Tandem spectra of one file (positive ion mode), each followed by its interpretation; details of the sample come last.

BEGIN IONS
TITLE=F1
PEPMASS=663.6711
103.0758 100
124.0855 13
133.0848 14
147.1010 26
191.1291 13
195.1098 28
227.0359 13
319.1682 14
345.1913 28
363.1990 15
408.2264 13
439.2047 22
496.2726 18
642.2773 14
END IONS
Formula candidates: C44H87O3+, score 0.12. Elutes at 9.9 min.

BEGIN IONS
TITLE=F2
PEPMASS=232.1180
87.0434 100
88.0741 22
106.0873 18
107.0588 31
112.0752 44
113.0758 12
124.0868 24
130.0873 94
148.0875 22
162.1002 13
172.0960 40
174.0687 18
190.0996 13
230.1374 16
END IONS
Ion formula probably C10H18NO5+. Confidence 0.57. Elutes at 9.9 min.
Possible structures for C10H17NO5 [M+H]+ (probability): 2-[acetyl(2-acetyloxyethyl)amino]ethyl acetate, CC(=O)OCCN(CCOC(C)=O)C(C)=O (0.38) | not listed (0.62)
Fragment ions: 172.0960 C8H14NO3+ loss of C2H4O2 | 130.0873 C6H12NO2+ | 112.0752 C6H10NO+ | 106.0873 C4H12NO2+ | 88.0741 C4H10NO+ | 87.0434 C4H7O2+

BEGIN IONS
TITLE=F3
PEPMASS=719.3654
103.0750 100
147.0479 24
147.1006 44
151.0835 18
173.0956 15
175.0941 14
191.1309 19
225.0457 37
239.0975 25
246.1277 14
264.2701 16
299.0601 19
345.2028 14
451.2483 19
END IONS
No confident match or formula. Elutes at 10.0 min.

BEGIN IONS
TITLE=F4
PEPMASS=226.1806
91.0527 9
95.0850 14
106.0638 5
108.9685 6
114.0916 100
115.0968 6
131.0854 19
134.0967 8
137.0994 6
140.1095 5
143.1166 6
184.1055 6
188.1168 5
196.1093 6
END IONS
Ion formula probably C13H24NO2+. Confidence 0.61. Elutes at 10.0 min.
Fragment ions: 131.0854 C10H11+ loss of C3H13NO2 | 114.0916 C6H12NO+ | 106.0638 C7H8N+ | 95.0850 C7H11+ | 91.0527 C7H7+

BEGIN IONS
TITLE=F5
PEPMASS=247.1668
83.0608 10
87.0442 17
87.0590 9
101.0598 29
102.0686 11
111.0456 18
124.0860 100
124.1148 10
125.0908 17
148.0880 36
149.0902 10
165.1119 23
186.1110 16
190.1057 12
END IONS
Ion formula probably C16H23O2+. A better scan would help confirm this. Some main peaks are unassigned, so the spectrum may be mixed. Elutes at 10.1 min.

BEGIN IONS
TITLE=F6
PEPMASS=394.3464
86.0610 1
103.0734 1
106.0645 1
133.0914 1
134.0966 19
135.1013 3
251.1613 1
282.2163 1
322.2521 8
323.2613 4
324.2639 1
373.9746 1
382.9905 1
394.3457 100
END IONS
Likely formula C28H43N ([M+H]+, ion C28H44N+). A better scan would help confirm this. Confidence 0.92. Elutes at 10.1 min.
Possible structures for C28H43N [M+H]+ (probability): DODPA, CC(C)(C)CC(C)(C)c1ccc(Nc2ccc(C(C)(C)CC(C)(C)C)cc2)cc1 (0.30) | CCC(C)CC(C)(C)c1ccc(Nc2ccc(C(C)(C)CC(C)(C)C)cc2)cc1 (0.05) | not listed (0.65)
Fragment ions: 394.3457 C28H44N+ precursor | 322.2521 C23H32N+ loss of C5H12 | 134.0966 C9H12N+

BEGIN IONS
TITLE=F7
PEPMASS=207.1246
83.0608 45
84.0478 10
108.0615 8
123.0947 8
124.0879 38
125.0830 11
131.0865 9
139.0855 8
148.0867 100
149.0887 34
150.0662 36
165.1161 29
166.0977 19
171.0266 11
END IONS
Likely formula C10H14N4O ([M+H]+, ion C10H15N4O+). A better scan would help confirm this. Confidence 0.70. Elutes at 10.2 min.
Fragment ions: 166.0977 C8H12N3O+ loss of C2H3N | 150.0662 C7H8N3O+ loss of C3H7N | 148.0867 C8H10N3+ loss of C2H5NO | 139.0855 C7H11N2O+ loss of C3H4N2 | 125.0830 C5H9N4+ loss of C5H6O | 124.0879 C6H10N3+ loss of C4H5NO | 83.0608 C4H7N2+

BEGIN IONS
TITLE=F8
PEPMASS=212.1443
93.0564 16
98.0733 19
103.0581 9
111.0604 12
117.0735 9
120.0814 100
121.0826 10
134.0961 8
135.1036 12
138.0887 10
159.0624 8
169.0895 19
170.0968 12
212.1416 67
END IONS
Likely formula C15H17N ([M+H]+, ion C15H18N+). Confidence 0.81. Elutes at 10.4 min.
Fragment ions: 212.1416 C15H18N+ precursor | 170.0968 C12H12N+ loss of C3H6 | 134.0961 C9H12N+ loss of C6H6 | 120.0814 C8H10N+ loss of C7H8

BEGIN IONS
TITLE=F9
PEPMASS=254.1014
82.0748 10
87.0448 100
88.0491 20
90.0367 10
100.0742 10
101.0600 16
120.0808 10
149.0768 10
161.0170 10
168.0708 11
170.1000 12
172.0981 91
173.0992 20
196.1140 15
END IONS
Formula candidates: C12H16NO5+, score 0.60. Under C12H16NO5+: peaks explained: 172.0981 C8H14NO3+, 120.0808 C8H10N+, 101.0600 C5H9O2+, 100.0742 C5H10NO+, 87.0448 C4H7O2+. Elutes at 10.5 min.

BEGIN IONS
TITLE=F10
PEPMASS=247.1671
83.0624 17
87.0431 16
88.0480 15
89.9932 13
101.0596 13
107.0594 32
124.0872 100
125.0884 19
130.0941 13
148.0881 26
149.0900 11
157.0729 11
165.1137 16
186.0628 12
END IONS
Possibly a dimer of the ion at 124.0872. Fragments with one fitting formula: 87.0431 C4H7O2+, 83.0624 C4H7N2+. Formula candidates: C11H23N2O4+, score 0.36. Elutes at 10.6 min.

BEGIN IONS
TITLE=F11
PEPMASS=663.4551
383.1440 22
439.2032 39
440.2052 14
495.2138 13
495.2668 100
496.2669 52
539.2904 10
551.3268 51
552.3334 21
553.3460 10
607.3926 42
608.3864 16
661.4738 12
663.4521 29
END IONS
Likely Tris(2,4-di-tert-butylphenyl)phosphate, CC(C)(C)c1ccc(OP(=O)(Oc2ccc(C(C)(C)C)cc2C(C)(C)C)Oc2ccc(C(C)(C)C)cc2C(C)(C)C)c(C(C)(C)C)c1 (C42H63O4P, [M+H]+). Class: Organic phosphoric acids and derivatives. Confidence 0.80. Elutes at 10.7 min.
Possible structures for C42H63O4P [M+H]+ (probability): Tris(2,4-di-tert-butylphenyl)phosphate, CC(C)(C)c1ccc(OP(=O)(Oc2ccc(C(C)(C)C)cc2C(C)(C)C)Oc2ccc(C(C)(C)C)cc2C(C)(C)C)c(C(C)(C)C)c1 (0.80) | not listed (0.20)
Fragment ions: 663.4521 C42H64O4P+ precursor | 607.3926 C38H56O4P+ loss of C4H8 | 553.3460 C34H50O4P+ | 551.3268 C34H48O4P+ | 495.2668 C30H40O4P+ | 439.2032 C26H32O4P+ | 383.1440 C22H24O4P+

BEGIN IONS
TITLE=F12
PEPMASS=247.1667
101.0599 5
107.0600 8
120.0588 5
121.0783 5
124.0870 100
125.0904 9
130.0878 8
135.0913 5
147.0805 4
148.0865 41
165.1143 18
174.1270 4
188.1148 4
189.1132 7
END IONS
Ion formula probably C12H19N6+. Confidence 0.74. Elutes at 11.0 min.
Fragment ions: 189.1132 C10H13N4+ loss of C2H6N2 | 165.1143 C8H13N4+ loss of C4H6N2 | 148.0865 C8H10N3+ loss of C4H9N3 | 135.0913 C8H11N2+ | 124.0870 C6H10N3+ | 107.0600 C6H7N2+

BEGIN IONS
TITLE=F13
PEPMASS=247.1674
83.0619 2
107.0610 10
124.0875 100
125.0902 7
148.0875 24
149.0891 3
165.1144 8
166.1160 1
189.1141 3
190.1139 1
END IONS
Ion formula probably C12H19N6+. Confidence 0.74. Elutes at 11.0 min.
Fragment ions: 165.1144 C8H13N4+ loss of C4H6N2 | 148.0875 C8H10N3+ loss of C4H9N3 | 124.0875 C6H10N3+ | 107.0610 C6H7N2+

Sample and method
Instrument: maXis
Method: C18 reversed phase, positive mode, LC-MS/MS, maXis Impact
Run type: blank
Dataset: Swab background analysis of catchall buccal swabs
Tags: Swab background
Accession: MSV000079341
